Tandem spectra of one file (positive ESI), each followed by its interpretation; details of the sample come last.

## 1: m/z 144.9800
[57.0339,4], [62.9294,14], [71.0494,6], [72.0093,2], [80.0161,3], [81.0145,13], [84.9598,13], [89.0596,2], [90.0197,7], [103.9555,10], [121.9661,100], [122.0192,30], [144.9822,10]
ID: Likely inorganic or metal-containing ion. (p = 0.80). RT 6.3 min.

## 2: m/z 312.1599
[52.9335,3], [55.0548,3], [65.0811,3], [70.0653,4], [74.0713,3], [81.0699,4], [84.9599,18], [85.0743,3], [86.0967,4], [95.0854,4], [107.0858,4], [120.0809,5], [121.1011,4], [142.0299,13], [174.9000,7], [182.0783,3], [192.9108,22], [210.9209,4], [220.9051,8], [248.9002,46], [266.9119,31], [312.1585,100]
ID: Fragments with one fitting formula: 121.1011 C9H13+, 120.0809 C8H10N+, 107.0858 C8H11+, 95.0854 C7H11+, 86.0967 C5H12N+, 81.0699 C6H9+, 74.0713 C2H8N3+, 70.0653 C4H8N+, 55.0548 C4H7+. No formula scored well. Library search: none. RT 6.1 min.

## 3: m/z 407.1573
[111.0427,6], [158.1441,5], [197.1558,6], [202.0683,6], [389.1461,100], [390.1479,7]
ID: Losses from the precursor: H2O to 389.1461. No formula scored well. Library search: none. RT 6.2 min.

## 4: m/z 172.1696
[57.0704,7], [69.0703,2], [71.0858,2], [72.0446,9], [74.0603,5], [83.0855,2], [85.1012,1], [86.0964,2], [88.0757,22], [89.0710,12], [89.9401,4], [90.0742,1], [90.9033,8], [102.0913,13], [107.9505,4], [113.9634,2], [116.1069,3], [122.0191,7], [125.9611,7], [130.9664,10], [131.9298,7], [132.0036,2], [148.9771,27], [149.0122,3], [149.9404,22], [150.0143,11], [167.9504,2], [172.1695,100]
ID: Ion C10H22NO+, likely [M+H]+ of C10H21NO; structure open. RT 6.2 min.

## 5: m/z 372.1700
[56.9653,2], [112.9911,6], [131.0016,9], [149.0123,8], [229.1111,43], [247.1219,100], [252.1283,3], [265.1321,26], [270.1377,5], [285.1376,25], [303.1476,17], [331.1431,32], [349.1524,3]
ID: No formula scored well. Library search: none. RT 6.3 min.

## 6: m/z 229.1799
[55.0547,3] "C4H7+ (loss of C9H18O3)", [57.0340,40] "C3H5O+ (loss of C10H20O2)", [57.0704,46] "C4H9+ (loss of C9H16O3)", [67.0546,12] "C5H7+ (loss of C8H18O3)", [69.0702,9] "C5H9+ (loss of C8H16O3)", [70.0654,2], [71.0858,75] "C5H11+ (loss of C8H14O3)", [72.0891,2], [75.0443,2], [81.0700,47] "C6H9+ (loss of C7H16O3)", [82.0734,2], [83.0855,4] "C6H11+ (loss of C7H14O3)", [85.0650,2], [85.1012,49] "C6H13+ (loss of C7H12O3)", [89.0597,17], [95.0855,56] "C7H11+ (loss of C6H14O3)", [96.0888,2], [97.1012,2], [103.0753,14] "C5H11O2+ (loss of C8H14O)", [117.0911,3], [137.1325,11] "C10H17+ (loss of C3H8O3)", [155.1430,33] "C10H19O+ (loss of C3H6O2)", [156.1466,2], [164.9845,7], [173.1536,22] "C10H21O2+ (loss of C3H4O)", [174.1568,2], [188.0006,3], [229.1798,100] "precursor"
ID: A weak lead: MG 10:0, C13H26O4, [M+H-H2O]+. (p = 0.56). RT 6.3 min.

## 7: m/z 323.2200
[57.9067,4], [69.0703,5] "C5H9+", [91.0540,9] "C7H7+", [95.0856,8] "C7H11+", [105.0700,9] "C8H9+", [107.0788,5], [107.0853,12] "C8H11+", [119.0855,9] "C9H11+", [121.1008,10] "C9H13+", [121.8788,5], [133.1012,28] "C10H13+ (loss of C7H19NaO4)", [147.1169,48] "C11H15+ (loss of C6H17NaO4)", [189.1260,6] "C11H18NaO+ (loss of C6H14O3)", [189.1635,8] "C14H21+ (loss of C3H11NaO4)", [203.1793,8] "C15H23+ (loss of C2H9NaO4)", [207.0990,6] "C10H16NaO3+ (loss of C7H16O)", [213.1638,27] "C16H21+ (loss of CH11NaO4)", [231.1739,44] "C16H23O+ (loss of CH9NaO3)", [250.1796,10], [276.8520,8], [323.2199,100] "precursor"
ID: Ion C17H32NaO4+, likely [M+Na]+ of C17H32O4; structure open. This ion alone may not settle the call. (p = 0.79). RT 6.0 min.

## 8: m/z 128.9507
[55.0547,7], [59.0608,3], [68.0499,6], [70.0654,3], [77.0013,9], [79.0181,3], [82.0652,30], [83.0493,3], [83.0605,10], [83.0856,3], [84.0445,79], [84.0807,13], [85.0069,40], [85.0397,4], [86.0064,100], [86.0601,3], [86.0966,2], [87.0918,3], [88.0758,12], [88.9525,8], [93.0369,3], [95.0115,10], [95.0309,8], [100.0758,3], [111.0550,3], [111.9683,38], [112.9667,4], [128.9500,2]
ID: No formula scored well. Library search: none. RT 6.2 min.

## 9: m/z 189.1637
[56.9650,2], [67.0545,5] "C5H7+ (loss of C9H14)", [69.0701,4] "C5H9+ (loss of C9H12)", [79.0546,3], [81.0701,13] "C6H9+ (loss of C8H12)", [86.0963,3], [91.0543,9] "C7H7+ (loss of C7H14)", [93.0699,4] "C7H9+ (loss of C7H12)", [95.0854,15] "C7H11+ (loss of C7H10)", [105.0698,12] "C8H9+ (loss of C6H12)", [107.0856,17] "C8H11+ (loss of C6H10)", [109.1012,4] "C8H13+ (loss of C6H8)", [119.0855,22] "C9H11+ (loss of C5H10)", [120.0809,2], [121.1012,9] "C9H13+ (loss of C5H8)", [133.1011,37] "C10H13+ (loss of C4H8)", [147.1165,25] "C11H15+ (loss of C3H6)", [148.0871,8], [149.0232,87], [161.1327,9] "C12H17+ (loss of C2H4)", [164.9845,2], [165.1687,2], [172.0866,8], [189.1637,100] "precursor"
ID: Composition C14H21+; not identified further. (p = 1.00). RT 6.1 min.
Structure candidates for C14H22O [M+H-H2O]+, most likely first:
- C=C(C)C1CCC2(C)CCC(O)C=C2C1, p=7%
- CC1(O)CCC2C=CCC3C(C21)C3(C)C (in silico), p=3%
- CC1=CC2(C=CC(C)O2)C(C(C)C)CC1, p=3%
- not listed, p=87%

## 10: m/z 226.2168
[57.0703,7] "C4H9+ (loss of C10H19NO)", [67.0546,11] "C5H7+ (loss of C9H21NO)", [69.0701,36] "C5H9+ (loss of C9H19NO)", [70.0653,7], [71.0858,7] "C5H11+ (loss of C9H17NO)", [81.0702,8] "C6H9+ (loss of C8H19NO)", [83.0857,20] "C6H11+ (loss of C8H17NO)", [84.9598,56], [90.9762,7], [91.0544,100] "C7H7+ (loss of C7H21NO)", [95.0857,21] "C7H11+ (loss of C7H17NO)", [97.1011,18] "C7H13+ (loss of C7H15NO)", [107.0855,11] "C8H11+ (loss of C6H17NO)", [109.1014,20] "C8H13+ (loss of C6H15NO)", [111.0805,7] "C7H11O+ (loss of C7H17N)", [111.1171,8] "C8H15+ (loss of C6H13NO)", [114.0911,6], [114.9563,11], [121.1013,8] "C9H13+ (loss of C5H15NO)", [125.0963,8] "C8H13O+ (loss of C6H15N)", [135.1173,8], [143.9969,21], [149.1326,8] "C11H17+ (loss of C3H11NO)", [161.9694,19], [162.0075,31], [163.0032,7], [191.1801,18] "C14H23+ (loss of H2O + NH3)", [226.2171,46] "precursor"
ID: Tentative composition C14H28NO+. This ion alone may not settle the call. (p = 0.79). RT 6.3 min.

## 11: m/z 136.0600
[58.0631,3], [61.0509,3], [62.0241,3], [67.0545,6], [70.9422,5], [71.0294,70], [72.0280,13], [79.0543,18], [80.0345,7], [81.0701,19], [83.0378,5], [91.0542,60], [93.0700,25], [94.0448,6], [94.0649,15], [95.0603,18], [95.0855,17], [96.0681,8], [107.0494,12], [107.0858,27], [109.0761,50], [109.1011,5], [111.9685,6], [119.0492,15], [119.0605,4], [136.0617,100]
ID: Fragments with one fitting formula: 67.0545 C5H7+. No formula scored well. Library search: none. RT 6.2 min.

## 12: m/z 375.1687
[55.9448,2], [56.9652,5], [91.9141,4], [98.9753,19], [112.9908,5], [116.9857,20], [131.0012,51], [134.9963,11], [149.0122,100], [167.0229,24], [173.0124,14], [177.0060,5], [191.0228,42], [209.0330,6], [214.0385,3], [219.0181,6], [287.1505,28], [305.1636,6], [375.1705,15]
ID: Likely metal adduct ion. (p = 0.69). RT 6.2 min.

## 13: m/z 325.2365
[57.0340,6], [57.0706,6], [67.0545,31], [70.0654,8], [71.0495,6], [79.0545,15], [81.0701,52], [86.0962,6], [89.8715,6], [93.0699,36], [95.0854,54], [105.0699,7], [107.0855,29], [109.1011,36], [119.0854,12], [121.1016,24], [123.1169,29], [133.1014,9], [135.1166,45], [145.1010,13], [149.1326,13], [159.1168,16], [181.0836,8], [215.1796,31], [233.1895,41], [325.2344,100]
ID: Fragments with one fitting formula: 149.1326 C11H17+, 135.1166 C10H15+, 133.1014 C10H13+, 123.1169 C9H15+, 121.1016 C9H13+, 119.0854 C9H11+, 109.1011 C8H13+, 107.0855 C8H11+, 105.0699 C8H9+, 95.0854 C7H11+, 93.0699 C7H9+, 86.0962 C5H12N+, 81.0701 C6H9+, 79.0545 C6H7+, 71.0495 C4H7O+, 70.0654 C4H8N+, 67.0545 C5H7+, 57.0706 C4H9+, 57.0340 C3H5O+. No formula scored well. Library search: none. RT 6.2 min.

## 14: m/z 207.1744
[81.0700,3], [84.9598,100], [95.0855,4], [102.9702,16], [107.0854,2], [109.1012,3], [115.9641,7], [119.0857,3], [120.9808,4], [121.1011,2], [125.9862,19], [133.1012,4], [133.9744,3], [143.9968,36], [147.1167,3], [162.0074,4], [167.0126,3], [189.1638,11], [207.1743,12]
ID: Composition C14H23O+; not identified further. Some main peaks are unassigned, so the spectrum may be mixed. RT 6.1 min.

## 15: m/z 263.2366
[57.0704,6] "C4H9+", [67.0545,22] "C5H7+ (loss of C13H24O)", [69.0701,6] "C5H9+ (loss of C13H22O)", [79.0545,5] "C6H7+ (loss of C12H24O)", [81.0700,67] "C6H9+ (loss of C12H22O)", [83.0857,10] "C6H11+ (loss of C12H20O)", [91.0542,5] "C7H7+ (loss of C11H24O)", [93.0698,16] "C7H9+ (loss of C11H22O)", [95.0855,69] "C7H11+ (loss of C11H20O)", [97.0648,5] "C6H9O+ (loss of C12H22)", [105.0697,11] "C8H9+ (loss of C10H22O)", [107.0854,12] "C8H11+ (loss of C10H20O)", [109.1013,46] "C8H13+ (loss of C10H18O)", [119.0854,16] "C9H11+ (loss of C9H20O)", [121.1010,23] "C9H13+ (loss of C9H18O)", [123.1170,21] "C9H15+ (loss of C9H16O)", [133.1011,23] "C10H13+ (loss of C8H18O)", [135.1168,17] "C10H15+ (loss of C8H16O)", [137.1326,5] "C10H17+ (loss of C8H14O)", [147.1169,19] "C11H15+ (loss of C7H16O)", [149.1323,12] "C11H17+ (loss of C7H14O)", [161.1326,14] "C12H17+ (loss of C6H14O)", [163.1479,10] "C12H19+ (loss of C6H12O)", [175.1479,13] "C13H19+ (loss of C5H12O)", [189.1640,10] "C14H21+ (loss of C4H10O)", [199.0643,12], [245.2262,56] "C18H29+ (loss of H2O)", [263.2366,100] "precursor"
ID: Composition C18H31O+; not identified further. Class: Fatty Acyls. (p = 1.00). RT 6.2 min.

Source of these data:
Source: Escherichia coli
Mass spectrometer: Q Exactive
Preparation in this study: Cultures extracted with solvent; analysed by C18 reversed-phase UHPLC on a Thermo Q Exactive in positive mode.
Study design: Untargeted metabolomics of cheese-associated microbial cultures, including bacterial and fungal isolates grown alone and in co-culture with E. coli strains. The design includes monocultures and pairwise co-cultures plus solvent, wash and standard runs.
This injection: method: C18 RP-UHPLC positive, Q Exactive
Title: cheese cultures - Jan 2018
Repository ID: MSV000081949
